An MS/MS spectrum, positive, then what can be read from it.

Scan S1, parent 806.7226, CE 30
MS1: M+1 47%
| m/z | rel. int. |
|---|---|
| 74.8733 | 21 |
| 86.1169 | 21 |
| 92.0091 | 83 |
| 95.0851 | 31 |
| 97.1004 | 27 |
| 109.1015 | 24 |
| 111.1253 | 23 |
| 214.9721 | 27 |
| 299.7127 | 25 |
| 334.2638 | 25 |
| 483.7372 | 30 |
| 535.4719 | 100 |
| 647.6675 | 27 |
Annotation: Tentative composition C50H96NO6+. Eluted at 1735 s.
Peak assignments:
- 647.6675: C44H87O2+
- 535.4719: C34H63O4+
- 334.2638: C25H34+•
- 109.1015: C8H13+
- 97.1004: C7H13+
- 95.0851: C7H11+

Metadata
Organism: Mus musculus
Instrument: Thermo Q Exactive Orbitrap
Time: 96 h
Dose: 100 uM
Treatment: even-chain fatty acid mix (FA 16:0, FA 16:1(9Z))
Genotype: wild type
Strain: 3T3-L1
Material: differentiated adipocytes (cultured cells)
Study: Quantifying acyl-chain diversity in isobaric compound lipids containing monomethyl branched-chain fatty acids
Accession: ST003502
